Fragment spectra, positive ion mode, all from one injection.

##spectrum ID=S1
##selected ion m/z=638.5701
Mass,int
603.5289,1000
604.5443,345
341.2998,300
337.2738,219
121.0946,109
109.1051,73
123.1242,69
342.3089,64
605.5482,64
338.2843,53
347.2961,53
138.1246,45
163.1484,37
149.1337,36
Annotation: The ion is C39H76NO5+. A better scan would help confirm this. Elutes at 5.8 min. Collision energy 20.

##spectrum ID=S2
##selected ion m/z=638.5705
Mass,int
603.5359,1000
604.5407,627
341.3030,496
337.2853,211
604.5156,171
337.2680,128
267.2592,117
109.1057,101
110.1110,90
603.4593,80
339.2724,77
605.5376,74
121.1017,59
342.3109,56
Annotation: Ion C39H76NO5+, likely [M+NH4]+ of C39H72O5; structure open. Class: Glycerolipids. A better scan would help confirm this. Confidence 0.91. Elutes at 5.8 min. Collision energy 20.
Peak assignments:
- 121.1017 = C9H13+
- 341.3030 = C21H41O3+
- 603.5359 = C39H71O4+ loss of H2O + NH3
- 604.5407 = C39H72O4+•

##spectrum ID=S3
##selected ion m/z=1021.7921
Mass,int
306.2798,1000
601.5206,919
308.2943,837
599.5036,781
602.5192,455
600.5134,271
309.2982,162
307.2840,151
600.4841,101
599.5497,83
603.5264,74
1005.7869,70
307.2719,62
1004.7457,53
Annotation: Ion C59H110N2O9P+, likely [M+NH4]+ of C59H106NO9P; structure open. Confidence 0.73. Elutes at 5.9 min. Collision energy 20.
Peak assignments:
- 306.2798 = C20H36NO+
- 308.2943 = C20H38NO+
- 600.5134 = C35H71NO4P+
Structure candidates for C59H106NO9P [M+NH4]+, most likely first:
- CCCCCC=CCC=CCCCCCCCC(=O)NCCOP(=O)(O)OCC(COC(=O)CCCCCCCC=CCCCCCCCC)OC(=O)CCCCCCCC=CCC=CCCCCC (18%)
- none of these (82%)

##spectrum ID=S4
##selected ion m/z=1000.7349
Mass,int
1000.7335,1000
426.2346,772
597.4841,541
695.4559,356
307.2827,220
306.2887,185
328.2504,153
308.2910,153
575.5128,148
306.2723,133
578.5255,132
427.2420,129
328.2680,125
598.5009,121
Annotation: [M+Na]+ of C57H104NO9P; a weak lead is CCCCCC=CCC=CCCCCCCCCCC(=O)OCC(COP(=O)(O)OCCNC(=O)CCCCCCCC=CCC=CCCCCC)OC(=O)CCCCCCCCCCCCC or something close to it. Class: Glycerophospholipids. This ion alone may not settle the call. Confidence 0.52. Elutes at 5.9 min. Collision energy 20.
Peak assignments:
- 308.2910 = C18H39NNaO+
- 695.4559 = C38H66NO8P+•
- 1000.7335 = C57H104NNaO9P+ precursor

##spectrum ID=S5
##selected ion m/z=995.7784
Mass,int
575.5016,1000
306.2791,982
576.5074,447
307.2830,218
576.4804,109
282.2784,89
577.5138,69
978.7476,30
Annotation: Ion C57H108N2O9P+, likely [M+NH4]+ of C57H104NO9P; structure open. Class: Glycerophospholipids. Confidence 0.95. Elutes at 5.9 min. Collision energy 20.
Peak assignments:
- 282.2784 = C18H36NO+
- 306.2791 = C20H36NO+
Structure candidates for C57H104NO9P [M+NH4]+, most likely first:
- CCCCCC=CCC=CCCCCCCCC(=O)NCCOP(=O)(O)OCC(COC(=O)CCCCCCCCCCCCCCC)OC(=O)CCCCCCCC=CCC=CCCCCC (30%)
- CCCCCC=CCC=CCCCCCCCC(=O)NCCOP(=O)(O)OCC(COC(=O)CCCCCCCC=CCC=CCCCCC)OC(=O)CCCCCCCCCCCCCCC (23%)
- none of these (47%)

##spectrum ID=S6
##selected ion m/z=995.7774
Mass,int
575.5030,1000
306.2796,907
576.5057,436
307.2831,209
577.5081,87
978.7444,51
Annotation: Ion C57H108N2O9P+, likely [M+NH4]+ of C57H104NO9P; structure open. Confidence 0.95. Elutes at 5.9 min. Collision energy 20.
Peak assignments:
- 306.2796 = C20H36NO+
Structure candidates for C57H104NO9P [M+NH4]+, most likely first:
- CCCCCC=CCC=CCCCCCCCC(=O)NCCOP(=O)(O)OCC(COC(=O)CCCCCCCCCCCCCCC)OC(=O)CCCCCCCC=CCC=CCCCCC (30%)
- CCCCCC=CCC=CCCCCCCCC(=O)NCCOP(=O)(O)OCC(COC(=O)CCCCCCCC=CCC=CCCCCC)OC(=O)CCCCCCCCCCCCCCC (23%)
- none of these (47%)

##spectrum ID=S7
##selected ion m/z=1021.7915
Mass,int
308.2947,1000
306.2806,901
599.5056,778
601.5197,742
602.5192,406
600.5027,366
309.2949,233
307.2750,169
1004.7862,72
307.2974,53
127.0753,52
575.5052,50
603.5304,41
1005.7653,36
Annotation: Ion C59H110N2O9P+, likely [M+NH4]+ of C59H106NO9P; structure open. Confidence 0.72. Elutes at 5.9 min. Collision energy 20.
Peak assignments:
- 127.0753 = C7H11O2+
- 306.2806 = C20H36NO+
- 307.2974 = C21H39O+
- 308.2947 = C20H38NO+
Structure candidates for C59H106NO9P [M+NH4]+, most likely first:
- CCCCCC=CCC=CCCCCCCCC(=O)NCCOP(=O)(O)OCC(COC(=O)CCCCCCCC=CCCCCCCCC)OC(=O)CCCCCCCC=CCC=CCCCCC (18%)
- none of these (82%)

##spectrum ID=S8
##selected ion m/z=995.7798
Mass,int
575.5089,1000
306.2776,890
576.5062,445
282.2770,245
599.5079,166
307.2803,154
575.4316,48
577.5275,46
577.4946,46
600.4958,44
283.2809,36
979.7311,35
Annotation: Ion C57H108N2O9P+, likely [M+NH4]+ of C57H104NO9P; structure open. Confidence 0.94. Elutes at 5.8 min. Collision energy 20.
Peak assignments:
- 306.2776 = C20H36NO+
- 577.5275 = C36H69N2O3+
Structure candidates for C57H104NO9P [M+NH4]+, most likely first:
- CCCCCC=CCC=CCCCCCCCC(=O)NCCOP(=O)(O)OCC(COC(=O)CCCCCCCCCCCCCCC)OC(=O)CCCCCCCC=CCC=CCCCCC (30%)
- CCCCCC=CCC=CCCCCCCCC(=O)NCCOP(=O)(O)OCC(COC(=O)CCCCCCCC=CCC=CCCCCC)OC(=O)CCCCCCCCCCCCCCC (23%)
- none of these (47%)

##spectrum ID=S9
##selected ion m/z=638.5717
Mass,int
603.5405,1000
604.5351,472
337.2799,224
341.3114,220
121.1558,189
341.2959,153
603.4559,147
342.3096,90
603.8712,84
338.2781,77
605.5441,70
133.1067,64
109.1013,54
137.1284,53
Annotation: The ion is C39H76NO5+. A better scan would help confirm this. Elutes at 5.8 min. Collision energy 20.

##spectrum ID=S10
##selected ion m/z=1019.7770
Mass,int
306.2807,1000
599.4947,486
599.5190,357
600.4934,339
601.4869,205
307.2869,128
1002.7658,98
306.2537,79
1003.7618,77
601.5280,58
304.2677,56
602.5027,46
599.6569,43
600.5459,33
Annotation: [M+NH4]+ of C59H104NO9P; a weak lead is CCCCC=CCCCCCCCC(=O)OC(COC(=O)CCCCCCCCC=CCC=CCC=CCCCCC)COP(=O)(O)OCCNC(=O)CCCCCCCC=CCC=CCCCCC or something close to it. This ion alone may not settle the call. Confidence 0.50. Elutes at 5.8 min. Collision energy 20.
Peak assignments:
- 306.2807 = C20H36NO+

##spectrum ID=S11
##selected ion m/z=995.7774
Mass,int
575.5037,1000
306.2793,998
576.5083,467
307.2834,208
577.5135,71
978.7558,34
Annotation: Ion C57H108N2O9P+, likely [M+NH4]+ of C57H104NO9P; structure open. Confidence 0.95. Elutes at 5.9 min. Collision energy 20.
Peak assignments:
- 306.2793 = C20H36NO+
Structure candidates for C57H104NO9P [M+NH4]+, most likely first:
- CCCCCC=CCC=CCCCCCCCC(=O)NCCOP(=O)(O)OCC(COC(=O)CCCCCCCCCCCCCCC)OC(=O)CCCCCCCC=CCC=CCCCCC (30%)
- CCCCCC=CCC=CCCCCCCCC(=O)NCCOP(=O)(O)OCC(COC(=O)CCCCCCCC=CCC=CCCCCC)OC(=O)CCCCCCCCCCCCCCC (23%)
- none of these (47%)

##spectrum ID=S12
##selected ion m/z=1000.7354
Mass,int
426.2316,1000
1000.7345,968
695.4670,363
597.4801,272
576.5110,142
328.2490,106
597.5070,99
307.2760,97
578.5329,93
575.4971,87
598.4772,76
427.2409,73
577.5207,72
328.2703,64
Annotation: [M+Na]+ of C57H104NO9P; a weak lead is CCCCCC=CCC=CCCCCCCCCCC(=O)OCC(COP(=O)(O)OCCNC(=O)CCCCCCCC=CCC=CCCCCC)OC(=O)CCCCCCCCCCCCC or something close to it. This ion alone may not settle the call. Confidence 0.52. Elutes at 5.9 min. Collision energy 20.
Peak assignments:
- 328.2490 = C18H34NO4+
- 578.5329 = C40H68NO+
- 1000.7345 = C57H104NNaO9P+ precursor

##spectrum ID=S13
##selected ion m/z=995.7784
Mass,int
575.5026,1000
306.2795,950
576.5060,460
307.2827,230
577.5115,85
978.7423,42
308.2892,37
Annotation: Ion C57H108N2O9P+, likely [M+NH4]+ of C57H104NO9P; structure open. Confidence 0.95. Elutes at 5.9 min. Collision energy 20.
Peak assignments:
- 306.2795 = C20H36NO+
Structure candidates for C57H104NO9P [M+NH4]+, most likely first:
- CCCCCC=CCC=CCCCCCCCC(=O)NCCOP(=O)(O)OCC(COC(=O)CCCCCCCCCCCCCCC)OC(=O)CCCCCCCC=CCC=CCCCCC (30%)
- CCCCCC=CCC=CCCCCCCCC(=O)NCCOP(=O)(O)OCC(COC(=O)CCCCCCCC=CCC=CCCCCC)OC(=O)CCCCCCCCCCCCCCC (23%)
- none of these (47%)

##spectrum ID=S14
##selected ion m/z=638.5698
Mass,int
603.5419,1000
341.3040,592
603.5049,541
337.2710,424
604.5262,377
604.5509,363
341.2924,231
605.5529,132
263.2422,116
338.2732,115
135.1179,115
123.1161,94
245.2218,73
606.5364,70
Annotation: The ion is C39H76NO5+. Elutes at 5.8 min. Collision energy 20.

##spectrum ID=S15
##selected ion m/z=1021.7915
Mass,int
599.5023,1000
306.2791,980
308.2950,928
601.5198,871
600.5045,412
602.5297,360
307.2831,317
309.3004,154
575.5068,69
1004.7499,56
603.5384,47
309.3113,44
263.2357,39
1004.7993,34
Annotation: Ion C59H110N2O9P+, likely [M+NH4]+ of C59H106NO9P; structure open. Class: Glycerophospholipids. Confidence 0.72. Elutes at 5.9 min. Collision energy 20.
Peak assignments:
- 306.2791 = C20H36NO+
- 308.2950 = C20H38NO+
- 602.5297 = C35H73NO4P+
Structure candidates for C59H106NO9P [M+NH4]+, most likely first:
- CCCCCC=CCC=CCCCCCCCC(=O)NCCOP(=O)(O)OCC(COC(=O)CCCCCCCC=CCCCCCCCC)OC(=O)CCCCCCCC=CCC=CCCCCC (18%)
- none of these (82%)

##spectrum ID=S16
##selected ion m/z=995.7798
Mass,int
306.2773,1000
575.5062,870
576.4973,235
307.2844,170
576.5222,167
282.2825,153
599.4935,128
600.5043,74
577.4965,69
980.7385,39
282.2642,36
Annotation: Ion C57H108N2O9P+, likely [M+NH4]+ of C57H104NO9P; structure open. A better scan would help confirm this. Confidence 0.89. Elutes at 5.8 min. Collision energy 20.
Peak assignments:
- 306.2773 = C20H36NO+
- 576.4973 = C36H66NO4+
- 576.5222 = C33H70NO6+
Structure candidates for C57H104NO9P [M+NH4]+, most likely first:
- CCCCCC=CCC=CCCCCCCCC(=O)NCCOP(=O)(O)OCC(COC(=O)CCCCCCCCCCCCCCC)OC(=O)CCCCCCCC=CCC=CCCCCC (30%)
- CCCCCC=CCC=CCCCCCCCC(=O)NCCOP(=O)(O)OCC(COC(=O)CCCCCCCC=CCC=CCCCCC)OC(=O)CCCCCCCCCCCCCCC (19%)
- none of these (51%)

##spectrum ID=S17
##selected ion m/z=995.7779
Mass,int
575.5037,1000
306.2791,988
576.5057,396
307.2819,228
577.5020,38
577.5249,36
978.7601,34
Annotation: Ion C57H108N2O9P+, likely [M+NH4]+ of C57H104NO9P; structure open. Confidence 0.95. Elutes at 5.9 min. Collision energy 20.
Peak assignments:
- 306.2791 = C20H36NO+
Structure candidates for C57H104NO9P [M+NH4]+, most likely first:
- CCCCCC=CCC=CCCCCCCCC(=O)NCCOP(=O)(O)OCC(COC(=O)CCCCCCCCCCCCCCC)OC(=O)CCCCCCCC=CCC=CCCCCC (30%)
- CCCCCC=CCC=CCCCCCCCC(=O)NCCOP(=O)(O)OCC(COC(=O)CCCCCCCC=CCC=CCCCCC)OC(=O)CCCCCCCCCCCCCCC (23%)
- none of these (47%)

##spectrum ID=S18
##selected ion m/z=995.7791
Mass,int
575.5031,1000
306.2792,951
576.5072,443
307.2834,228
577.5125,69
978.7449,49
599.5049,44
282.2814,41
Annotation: Ion C57H108N2O9P+, likely [M+NH4]+ of C57H104NO9P; structure open. Class: Glycerophospholipids. Confidence 0.95. Elutes at 5.9 min. Collision energy 20.
Peak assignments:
- 306.2792 = C20H36NO+
Structure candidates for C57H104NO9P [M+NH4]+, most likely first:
- CCCCCC=CCC=CCCCCCCCC(=O)NCCOP(=O)(O)OCC(COC(=O)CCCCCCCCCCCCCCC)OC(=O)CCCCCCCC=CCC=CCCCCC (30%)
- CCCCCC=CCC=CCCCCCCCC(=O)NCCOP(=O)(O)OCC(COC(=O)CCCCCCCC=CCC=CCCCCC)OC(=O)CCCCCCCCCCCCCCC (23%)
- none of these (47%)

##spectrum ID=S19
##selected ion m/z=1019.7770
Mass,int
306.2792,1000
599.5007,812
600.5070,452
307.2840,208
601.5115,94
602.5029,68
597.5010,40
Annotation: Ion C59H108N2O9P+, likely [M+NH4]+ of C59H104NO9P; structure open. Class: Glycerophospholipids. Confidence 0.94. Elutes at 5.8 min. Collision energy 20.
Peak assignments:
- 306.2792 = C20H36NO+
Structure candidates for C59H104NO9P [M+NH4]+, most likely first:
- CCCCCC=CCC=CCCCCCCCC(=O)NCCOP(=O)(O)OCC(COC(=O)CCCCCCCC=CCC=CCCCCC)OC(=O)CCCCCCCC=CCC=CCCCCC (30%)
- CCCC=CCC=CCCCCCCCC(=O)OCC(COP(=O)(O)OCCNC(=O)CCCCCCCC=CCC=CCCCCC)OC(=O)CCCCCCCCCC=CCC=CCCCCC (3%)
- CCCCCC=CCC=CCC=CCCCCCCC(=O)OCC(COP(=O)(O)OCCNC(=O)CCCCCCCC=CCC=CCCCCC)OC(=O)CCCCC=CCCCCCCCCC (3%)
- none of these (64%)

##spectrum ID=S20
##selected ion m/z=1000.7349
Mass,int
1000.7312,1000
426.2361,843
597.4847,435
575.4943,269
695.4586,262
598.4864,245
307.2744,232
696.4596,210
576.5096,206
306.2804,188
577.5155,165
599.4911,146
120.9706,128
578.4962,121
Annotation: [M+Na]+ of C57H104NO9P; a weak lead is CCCCCC=CCC=CCCCCCCCCCC(=O)OCC(COP(=O)(O)OCCNC(=O)CCCCCCCC=CCC=CCCCCC)OC(=O)CCCCCCCCCCCCC or something close to it. This ion alone may not settle the call. Confidence 0.52. Elutes at 5.9 min. Collision energy 20.
Peak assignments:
- 306.2804 = C20H36NO+
- 695.4586 = C37H69NaO8P+
- 1000.7312 = C57H104NNaO9P+ precursor

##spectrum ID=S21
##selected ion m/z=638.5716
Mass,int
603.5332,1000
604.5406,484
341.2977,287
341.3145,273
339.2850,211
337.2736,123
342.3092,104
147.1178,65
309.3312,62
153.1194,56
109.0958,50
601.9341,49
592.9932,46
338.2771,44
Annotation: Ion C39H76NO5+, likely [M+NH4]+ of C39H72O5; structure open. A better scan would help confirm this. Confidence 0.92. Elutes at 5.8 min. Collision energy 20.
Peak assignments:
- 147.1178 = C11H15+
- 337.2736 = C21H37O3+
- 603.5332 = C39H71O4+ loss of H2O + NH3
- 604.5406 = C39H72O4+•

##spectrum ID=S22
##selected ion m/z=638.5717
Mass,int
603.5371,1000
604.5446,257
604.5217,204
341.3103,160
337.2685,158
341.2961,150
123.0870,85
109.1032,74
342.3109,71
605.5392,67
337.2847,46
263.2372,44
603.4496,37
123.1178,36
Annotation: Ion C39H76NO5+, likely [M+NH4]+ of C39H72O5; structure open. A better scan would help confirm this. Confidence 0.91. Elutes at 5.8 min. Collision energy 20.
Peak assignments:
- 263.2372 = C18H31O+
- 603.5371 = C39H71O4+ loss of H2O + NH3
- 604.5446 = C39H72O4+•

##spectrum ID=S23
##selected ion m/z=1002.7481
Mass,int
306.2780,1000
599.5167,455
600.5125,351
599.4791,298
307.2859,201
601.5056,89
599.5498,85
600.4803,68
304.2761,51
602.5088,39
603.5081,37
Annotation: [M+H]+ of C59H104NO9P; a weak lead is CCCCCC=CCC=CCC=CCC=CCCCCCCCCCCCC(=O)OCC(COP(=O)(O)OCCNC(=O)CCCCCCCC=CCC=CCCCCC)OC(=O)CCCCCCC or something close to it. This ion alone may not settle the call. Confidence 0.51. Elutes at 5.8 min. Collision energy 20.
Peak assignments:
- 306.2780 = C20H36NO+
- 599.4791 = C35H68O5P+
- 599.5498 = C37H76O3P+

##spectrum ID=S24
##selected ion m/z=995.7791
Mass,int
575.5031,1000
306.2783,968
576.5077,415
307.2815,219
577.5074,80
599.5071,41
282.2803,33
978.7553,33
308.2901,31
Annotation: Ion C57H108N2O9P+, likely [M+NH4]+ of C57H104NO9P; structure open. Confidence 0.95. Elutes at 5.9 min. Collision energy 20.
Peak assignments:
- 306.2783 = C20H36NO+
Structure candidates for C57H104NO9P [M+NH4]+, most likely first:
- CCCCCC=CCC=CCCCCCCCC(=O)NCCOP(=O)(O)OCC(COC(=O)CCCCCCCCCCCCCCC)OC(=O)CCCCCCCC=CCC=CCCCCC (30%)
- CCCCCC=CCC=CCCCCCCCC(=O)NCCOP(=O)(O)OCC(COC(=O)CCCCCCCC=CCC=CCCCCC)OC(=O)CCCCCCCCCCCCCCC (23%)
- none of these (47%)

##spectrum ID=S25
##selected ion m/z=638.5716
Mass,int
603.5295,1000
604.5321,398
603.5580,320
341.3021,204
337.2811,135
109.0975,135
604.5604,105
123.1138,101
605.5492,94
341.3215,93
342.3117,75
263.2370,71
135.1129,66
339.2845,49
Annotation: The ion is C39H76NO5+. A better scan would help confirm this. Elutes at 5.8 min. Collision energy 20.

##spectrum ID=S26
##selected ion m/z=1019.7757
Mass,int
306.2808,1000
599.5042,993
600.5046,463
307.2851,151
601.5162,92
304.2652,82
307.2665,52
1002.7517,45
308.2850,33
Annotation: Ion C59H108N2O9P+, likely [M+NH4]+ of C59H104NO9P; structure open. Confidence 0.95. Elutes at 5.8 min. Collision energy 20.
Peak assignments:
- 304.2652 = C20H34NO+
- 306.2808 = C20H36NO+
- 1002.7517 = C59H105NO9P+ loss of NH3
Structure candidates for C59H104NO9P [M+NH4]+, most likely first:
- CCCCCC=CCC=CCCCCCCCC(=O)NCCOP(=O)(O)OCC(COC(=O)CCCCCCCC=CCC=CCCCCC)OC(=O)CCCCCCCC=CCC=CCCCCC (30%)
- CCCC=CCC=CCCCCCCCC(=O)OCC(COP(=O)(O)OCCNC(=O)CCCCCCCC=CCC=CCCCCC)OC(=O)CCCCCCCCCC=CCC=CCCCCC (3%)
- CCCCCC=CCC=CCC=CCCCCCCC(=O)OCC(COP(=O)(O)OCCNC(=O)CCCCCCCC=CCC=CCCCCC)OC(=O)CCCCC=CCCCCCCCCC (3%)
- none of these (64%)

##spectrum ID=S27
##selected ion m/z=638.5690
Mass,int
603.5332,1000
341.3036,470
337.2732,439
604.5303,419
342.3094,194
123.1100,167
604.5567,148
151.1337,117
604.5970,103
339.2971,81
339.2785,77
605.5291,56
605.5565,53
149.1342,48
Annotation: The ion is C39H76NO5+. A better scan would help confirm this. Confidence 0.98. Elutes at 5.8 min. Collision energy 20.
Peak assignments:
- 337.2732 = C21H37O3+
- 341.3036 = C21H41O3+
- 603.5332 = C39H71O4+ loss of H2O + NH3
- 604.5303 = C38H70NO4+ loss of CH6O

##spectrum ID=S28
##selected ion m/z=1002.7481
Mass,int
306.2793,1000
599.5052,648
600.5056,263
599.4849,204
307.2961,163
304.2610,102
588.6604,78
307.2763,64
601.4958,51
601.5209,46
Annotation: Ion C59H105NO9P+, likely [M+H]+ of C59H104NO9P; structure open. Confidence 0.90. Elutes at 5.8 min. Collision energy 20.
Peak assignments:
- 306.2793 = C20H36NO+
- 599.5052 = C39H67O4+
- 601.5209 = C39H69O4+
Structure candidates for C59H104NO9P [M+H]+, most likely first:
- CCCCCC=CCC=CCCCCCCCC(=O)NCCOP(=O)(O)OCC(COC(=O)CCCCCCCC=CCC=CCCCCC)OC(=O)CCCCCCCC=CCC=CCCCCC (30%)
- CCCC=CCC=CCCCCCCCC(=O)OCC(COP(=O)(O)OCCNC(=O)CCCCCCCC=CCC=CCCCCC)OC(=O)CCCCCCCCCC=CCC=CCCCCC (6%)
- none of these (64%)

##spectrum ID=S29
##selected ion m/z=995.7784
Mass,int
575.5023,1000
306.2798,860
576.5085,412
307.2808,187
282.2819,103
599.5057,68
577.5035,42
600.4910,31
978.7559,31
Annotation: Ion C57H108N2O9P+, likely [M+NH4]+ of C57H104NO9P; structure open. Confidence 0.95. Elutes at 5.9 min. Collision energy 20.
Peak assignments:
- 306.2798 = C20H36NO+
Structure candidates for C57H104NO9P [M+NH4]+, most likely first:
- CCCCCC=CCC=CCCCCCCCC(=O)NCCOP(=O)(O)OCC(COC(=O)CCCCCCCCCCCCCCC)OC(=O)CCCCCCCC=CCC=CCCCCC (30%)
- CCCCCC=CCC=CCCCCCCCC(=O)NCCOP(=O)(O)OCC(COC(=O)CCCCCCCC=CCC=CCCCCC)OC(=O)CCCCCCCCCCCCCCC (23%)
- none of these (47%)

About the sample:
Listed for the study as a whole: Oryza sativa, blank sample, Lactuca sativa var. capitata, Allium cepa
Instrument: Waters Xevo G2 Q-Tof
Run details: cultivar: Norin 61; organism: Triticum aestivum; tissue: Endosperm
Data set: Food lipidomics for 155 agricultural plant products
